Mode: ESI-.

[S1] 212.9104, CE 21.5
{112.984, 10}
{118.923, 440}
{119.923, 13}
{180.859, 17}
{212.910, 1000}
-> Reads as inorganic or metal-containing ion. Confidence 0.80. RT 7.2 min.

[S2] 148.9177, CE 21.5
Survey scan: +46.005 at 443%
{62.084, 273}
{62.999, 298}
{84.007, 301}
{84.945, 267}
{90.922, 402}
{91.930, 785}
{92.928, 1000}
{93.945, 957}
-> Reads as inorganic or metal-containing ion. Confidence 0.80. RT 7.3 min.

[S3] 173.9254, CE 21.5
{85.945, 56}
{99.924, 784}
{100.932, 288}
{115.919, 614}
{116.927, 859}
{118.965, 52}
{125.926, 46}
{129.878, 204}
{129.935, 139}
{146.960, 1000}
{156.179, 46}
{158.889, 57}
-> Reads as inorganic or metal-containing ion. Confidence 0.80. RT 7.3 min.

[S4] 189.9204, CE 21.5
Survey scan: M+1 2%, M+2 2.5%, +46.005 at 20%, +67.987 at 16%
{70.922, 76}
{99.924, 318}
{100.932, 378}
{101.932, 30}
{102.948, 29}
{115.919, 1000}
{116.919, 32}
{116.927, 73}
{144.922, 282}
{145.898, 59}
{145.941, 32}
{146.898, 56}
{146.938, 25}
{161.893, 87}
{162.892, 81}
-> Reads as inorganic or metal-containing ion. Confidence 0.80. RT 7.3 min.

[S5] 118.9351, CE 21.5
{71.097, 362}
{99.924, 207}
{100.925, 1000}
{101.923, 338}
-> Reads as inorganic or metal-containing ion. Confidence 0.80. The spectrum may be mixed. RT 7.2 min.

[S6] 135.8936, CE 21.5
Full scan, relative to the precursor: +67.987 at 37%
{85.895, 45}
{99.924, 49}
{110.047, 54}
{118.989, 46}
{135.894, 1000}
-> Reads as inorganic or metal-containing ion. A better scan would help confirm this. Confidence 0.78. RT 7.2 min.

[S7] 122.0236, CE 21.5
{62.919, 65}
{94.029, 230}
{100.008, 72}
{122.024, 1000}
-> Reads as inorganic or metal-containing ion. A better scan would help confirm this. Confidence 0.78. RT 7.3 min.

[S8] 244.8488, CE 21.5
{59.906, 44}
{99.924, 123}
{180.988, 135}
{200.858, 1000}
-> Reads as inorganic or metal-containing ion. A better scan would help confirm this. Confidence 0.78. RT 7.2 min.

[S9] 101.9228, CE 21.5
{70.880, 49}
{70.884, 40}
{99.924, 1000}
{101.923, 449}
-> Reads as inorganic or metal-containing ion. A better scan would help confirm this. Confidence 0.78. The spectrum may be mixed. RT 7.2 min.

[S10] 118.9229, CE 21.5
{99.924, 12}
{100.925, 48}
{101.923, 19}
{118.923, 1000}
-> Reads as inorganic or metal-containing ion. Confidence 0.80. RT 7.3 min.

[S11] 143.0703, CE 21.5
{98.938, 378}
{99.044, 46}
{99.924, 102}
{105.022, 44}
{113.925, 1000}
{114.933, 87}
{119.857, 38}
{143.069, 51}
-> Reads as inorganic or metal-containing ion. Confidence 0.80. The spectrum may be mixed. RT 7.2 min.

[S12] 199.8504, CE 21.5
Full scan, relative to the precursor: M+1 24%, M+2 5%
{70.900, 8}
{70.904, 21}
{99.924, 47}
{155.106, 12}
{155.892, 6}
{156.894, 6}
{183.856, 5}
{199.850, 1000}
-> Reads as inorganic or metal-containing ion. Confidence 0.80. RT 7.3 min.

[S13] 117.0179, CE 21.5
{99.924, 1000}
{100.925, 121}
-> Reads as inorganic or metal-containing ion. A better scan would help confirm this. Confidence 0.78. The spectrum may be mixed. RT 7.2 min.

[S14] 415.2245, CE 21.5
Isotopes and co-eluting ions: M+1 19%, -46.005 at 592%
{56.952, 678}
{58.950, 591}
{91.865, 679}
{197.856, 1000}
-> Ion formula probably C23H31N2O5-. Another ion of the same compound would help confirm this. Much of the strong signal is not assigned to this ion. RT 7.2 min.

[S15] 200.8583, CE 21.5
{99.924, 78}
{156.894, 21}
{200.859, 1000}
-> Reads as inorganic or metal-containing ion. A better scan would help confirm this. Confidence 0.78. RT 7.2 min.

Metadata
Organism or sample type: Solanum lycopersicum
Mass spectrometer: Thermo Q Exactive Plus Orbitrap
Preparation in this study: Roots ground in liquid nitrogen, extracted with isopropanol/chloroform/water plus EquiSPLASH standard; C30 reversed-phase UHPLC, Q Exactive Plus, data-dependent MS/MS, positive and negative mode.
Strain: Moneymaker
Material: roots
Extract: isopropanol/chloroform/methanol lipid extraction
Treatment: hypoxia (48 h waterlogging)
Method: C30 reversed phase, negative mode
Project: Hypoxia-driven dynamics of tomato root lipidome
